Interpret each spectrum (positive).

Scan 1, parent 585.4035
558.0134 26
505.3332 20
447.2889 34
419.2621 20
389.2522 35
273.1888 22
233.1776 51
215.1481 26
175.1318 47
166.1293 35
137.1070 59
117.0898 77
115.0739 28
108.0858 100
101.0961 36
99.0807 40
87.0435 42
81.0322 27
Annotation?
Small ions: 137.1070 C8H13N2+, 101.0961 C6H13O+, 99.0807 C6H11O+, 87.0435 C4H7O2+. No confident formula. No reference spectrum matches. It comes off at 514 s.

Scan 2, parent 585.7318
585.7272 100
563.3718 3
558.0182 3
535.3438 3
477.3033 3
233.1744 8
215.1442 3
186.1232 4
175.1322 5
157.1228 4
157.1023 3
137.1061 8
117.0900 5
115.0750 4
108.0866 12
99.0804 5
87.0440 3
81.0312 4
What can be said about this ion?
Small ions: 115.0750 C6H11O2+, 99.0804 C6H11O+, 87.0440 C4H7O2+. No confident formula. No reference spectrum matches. It comes off at 515 s.

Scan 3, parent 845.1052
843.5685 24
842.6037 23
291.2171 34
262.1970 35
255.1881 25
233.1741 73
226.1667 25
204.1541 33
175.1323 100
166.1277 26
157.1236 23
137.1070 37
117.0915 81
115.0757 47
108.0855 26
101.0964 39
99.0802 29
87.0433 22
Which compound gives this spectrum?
Small ions: 137.1070 C8H13N2+, 117.0915 C6H13O2+, 115.0757 C6H11O2+, 101.0964 C6H13O+, 99.0802 C6H11O+, 87.0433 C4H7O2+. No confident formula. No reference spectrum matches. It comes off at 515 s.

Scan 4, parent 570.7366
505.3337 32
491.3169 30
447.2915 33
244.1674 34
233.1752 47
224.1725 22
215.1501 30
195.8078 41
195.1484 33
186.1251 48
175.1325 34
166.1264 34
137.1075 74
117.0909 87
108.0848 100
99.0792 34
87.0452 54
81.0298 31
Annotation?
Small ions: 137.1075 C8H13N2+, 117.0909 C6H13O2+. No confident formula. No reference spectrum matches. It comes off at 515 s.

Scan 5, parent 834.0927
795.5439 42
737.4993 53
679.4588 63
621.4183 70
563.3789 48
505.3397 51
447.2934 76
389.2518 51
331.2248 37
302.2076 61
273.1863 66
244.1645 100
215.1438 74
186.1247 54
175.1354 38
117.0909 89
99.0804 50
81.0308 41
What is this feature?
Small ions: 117.0909 C6H13O2+, 99.0804 C6H11O+. No confident formula. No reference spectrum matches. It comes off at 516 s.

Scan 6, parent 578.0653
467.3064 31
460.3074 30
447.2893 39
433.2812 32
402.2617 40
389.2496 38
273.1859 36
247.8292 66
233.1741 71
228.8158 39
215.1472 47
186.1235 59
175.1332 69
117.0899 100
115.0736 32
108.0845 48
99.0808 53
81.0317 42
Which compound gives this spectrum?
Small ions: 99.0808 C6H11O+. No confident formula. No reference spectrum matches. It comes off at 516 s.

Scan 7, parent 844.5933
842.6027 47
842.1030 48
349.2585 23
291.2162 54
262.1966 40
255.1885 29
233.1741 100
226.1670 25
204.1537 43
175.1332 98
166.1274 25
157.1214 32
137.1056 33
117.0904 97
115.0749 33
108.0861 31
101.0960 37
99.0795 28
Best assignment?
Small ions: 115.0749 C6H11O2+, 101.0960 C6H13O+. No confident formula. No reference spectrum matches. It comes off at 516 s.

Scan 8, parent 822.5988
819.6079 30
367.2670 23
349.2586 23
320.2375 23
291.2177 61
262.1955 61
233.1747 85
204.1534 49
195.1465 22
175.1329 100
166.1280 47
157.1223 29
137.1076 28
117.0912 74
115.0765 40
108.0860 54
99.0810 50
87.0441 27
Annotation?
Tentative composition C47H85NO8P+. This scan alone may not settle the call. It comes off at 517 s.

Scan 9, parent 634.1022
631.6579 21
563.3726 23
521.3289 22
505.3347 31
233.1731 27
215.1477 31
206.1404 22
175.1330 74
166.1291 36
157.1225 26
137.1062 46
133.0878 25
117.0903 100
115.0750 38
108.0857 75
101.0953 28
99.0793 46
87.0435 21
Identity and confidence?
Small ions: 157.1225 C9H17O2+, 115.0750 C6H11O2+, 87.0435 C4H7O2+. No confident formula. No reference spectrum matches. It comes off at 517 s.

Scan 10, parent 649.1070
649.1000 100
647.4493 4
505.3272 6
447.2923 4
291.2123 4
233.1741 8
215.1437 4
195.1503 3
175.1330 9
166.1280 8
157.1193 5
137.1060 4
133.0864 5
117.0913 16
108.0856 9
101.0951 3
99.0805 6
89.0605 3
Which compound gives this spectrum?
Small ions: 133.0864 C6H13O3+, 117.0913 C6H13O2+, 99.0805 C6H11O+. No confident formula. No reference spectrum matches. It comes off at 517 s.

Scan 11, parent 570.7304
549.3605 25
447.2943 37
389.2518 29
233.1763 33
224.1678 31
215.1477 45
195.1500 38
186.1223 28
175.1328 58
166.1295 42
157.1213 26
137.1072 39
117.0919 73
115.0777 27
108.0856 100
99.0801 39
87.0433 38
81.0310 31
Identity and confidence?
Small ions: 137.1072 C8H13N2+, 99.0801 C6H11O+. No confident formula. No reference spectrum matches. It comes off at 517 s.

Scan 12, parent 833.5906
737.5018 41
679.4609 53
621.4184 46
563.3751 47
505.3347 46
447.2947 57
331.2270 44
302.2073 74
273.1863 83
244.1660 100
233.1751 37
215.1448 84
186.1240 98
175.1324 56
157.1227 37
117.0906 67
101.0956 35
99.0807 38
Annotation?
Small ions: 157.1227 C9H17O2+, 117.0906 C6H13O2+, 99.0807 C6H11O+. No confident formula. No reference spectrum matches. It comes off at 518 s.

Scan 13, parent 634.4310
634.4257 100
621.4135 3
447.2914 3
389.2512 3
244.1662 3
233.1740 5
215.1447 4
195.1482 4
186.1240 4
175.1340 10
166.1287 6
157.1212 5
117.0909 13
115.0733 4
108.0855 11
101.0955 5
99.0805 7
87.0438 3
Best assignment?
Small ions: 117.0909 C6H13O2+, 99.0805 C6H11O+, 87.0438 C4H7O2+. No confident formula. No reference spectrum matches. It comes off at 519 s.

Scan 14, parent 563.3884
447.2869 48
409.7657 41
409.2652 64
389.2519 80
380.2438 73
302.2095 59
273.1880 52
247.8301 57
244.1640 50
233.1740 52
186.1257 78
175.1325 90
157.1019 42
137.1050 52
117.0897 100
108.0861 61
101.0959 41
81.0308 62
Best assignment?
Small ions: 101.0959 C6H13O+. No confident formula. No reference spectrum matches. It comes off at 520 s.

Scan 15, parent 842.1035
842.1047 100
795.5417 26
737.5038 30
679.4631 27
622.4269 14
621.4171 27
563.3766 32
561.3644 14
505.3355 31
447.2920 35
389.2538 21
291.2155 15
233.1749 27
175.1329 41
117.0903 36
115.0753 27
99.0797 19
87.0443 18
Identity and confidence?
Small ions: 115.0753 C6H11O2+, 87.0443 C4H7O2+. No confident formula. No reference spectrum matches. It comes off at 520 s.

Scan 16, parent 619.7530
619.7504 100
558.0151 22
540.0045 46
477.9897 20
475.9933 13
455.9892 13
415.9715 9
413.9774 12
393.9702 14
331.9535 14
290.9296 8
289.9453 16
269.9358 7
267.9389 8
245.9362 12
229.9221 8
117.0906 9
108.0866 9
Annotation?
Likely inorganic or metal-containing ion. (p = 0.80). It comes off at 521 s.

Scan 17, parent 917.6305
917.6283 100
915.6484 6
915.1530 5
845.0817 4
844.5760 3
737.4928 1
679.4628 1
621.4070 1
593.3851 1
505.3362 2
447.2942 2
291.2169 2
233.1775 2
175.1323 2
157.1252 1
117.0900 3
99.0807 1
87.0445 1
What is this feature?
Small ions: 99.0807 C6H11O+, 87.0445 C4H7O2+. No confident formula. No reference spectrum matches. It comes off at 522 s.

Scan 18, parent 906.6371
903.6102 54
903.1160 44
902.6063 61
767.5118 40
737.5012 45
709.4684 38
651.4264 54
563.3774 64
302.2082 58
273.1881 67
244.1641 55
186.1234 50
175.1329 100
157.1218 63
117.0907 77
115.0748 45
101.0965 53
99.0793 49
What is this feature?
Small ions: 157.1218 C9H17O2+, 117.0907 C6H13O2+, 101.0965 C6H13O+. No confident formula. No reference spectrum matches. It comes off at 522 s.

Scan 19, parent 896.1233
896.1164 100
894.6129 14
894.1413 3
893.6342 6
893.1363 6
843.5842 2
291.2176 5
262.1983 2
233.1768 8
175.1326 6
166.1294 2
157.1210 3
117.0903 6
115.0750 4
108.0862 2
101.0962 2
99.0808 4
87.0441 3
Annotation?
Small ions: 115.0750 C6H11O2+, 101.0962 C6H13O+, 99.0808 C6H11O+, 87.0441 C4H7O2+. No confident formula. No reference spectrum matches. It comes off at 522 s.

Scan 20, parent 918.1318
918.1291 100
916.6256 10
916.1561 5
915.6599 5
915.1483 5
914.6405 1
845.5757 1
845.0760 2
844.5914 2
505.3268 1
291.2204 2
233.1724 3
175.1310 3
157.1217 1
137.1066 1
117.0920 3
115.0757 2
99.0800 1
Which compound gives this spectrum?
Small ions: 137.1066 C8H13N2+, 115.0757 C6H11O2+, 99.0800 C6H11O+. No confident formula. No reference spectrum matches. It comes off at 522 s.

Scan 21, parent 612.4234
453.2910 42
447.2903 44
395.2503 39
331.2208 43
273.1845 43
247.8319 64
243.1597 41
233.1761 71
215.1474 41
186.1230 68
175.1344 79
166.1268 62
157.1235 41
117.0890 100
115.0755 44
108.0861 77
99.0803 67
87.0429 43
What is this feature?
Small ions: 115.0755 C6H11O2+, 99.0803 C6H11O+. No confident formula. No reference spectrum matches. It comes off at 523 s.

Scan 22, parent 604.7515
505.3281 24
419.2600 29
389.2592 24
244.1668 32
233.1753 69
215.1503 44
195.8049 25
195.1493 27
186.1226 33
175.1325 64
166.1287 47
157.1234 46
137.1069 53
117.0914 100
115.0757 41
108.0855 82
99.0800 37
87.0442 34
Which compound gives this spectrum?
Small ions: 137.1069 C8H13N2+, 117.0914 C6H13O2+, 115.0757 C6H11O2+, 99.0800 C6H11O+, 87.0442 C4H7O2+. No confident formula. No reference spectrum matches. It comes off at 523 s.

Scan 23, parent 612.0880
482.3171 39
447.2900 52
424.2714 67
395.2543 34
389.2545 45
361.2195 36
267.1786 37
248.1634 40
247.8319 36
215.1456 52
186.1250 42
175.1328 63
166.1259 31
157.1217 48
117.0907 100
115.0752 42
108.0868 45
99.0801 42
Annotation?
Small ions: 117.0907 C6H13O2+, 115.0752 C6H11O2+, 99.0801 C6H11O+. No confident formula. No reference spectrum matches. It comes off at 524 s.

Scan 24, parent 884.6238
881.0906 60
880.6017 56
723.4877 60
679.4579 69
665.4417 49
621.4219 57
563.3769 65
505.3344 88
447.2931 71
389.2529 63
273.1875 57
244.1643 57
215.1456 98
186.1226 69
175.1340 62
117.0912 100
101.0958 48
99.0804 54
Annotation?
Small ions: 117.0912 C6H13O2+, 101.0958 C6H13O+, 99.0804 C6H11O+. No confident formula. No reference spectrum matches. It comes off at 524 s.

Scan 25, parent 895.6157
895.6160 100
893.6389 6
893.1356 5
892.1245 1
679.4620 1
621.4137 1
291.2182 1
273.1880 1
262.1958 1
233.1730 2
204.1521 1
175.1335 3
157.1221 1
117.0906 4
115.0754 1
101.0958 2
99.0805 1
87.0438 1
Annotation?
Small ions: 157.1221 C9H17O2+, 117.0906 C6H13O2+, 115.0754 C6H11O2+, 101.0958 C6H13O+, 99.0805 C6H11O+, 87.0438 C4H7O2+. No confident formula. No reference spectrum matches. It comes off at 525 s.
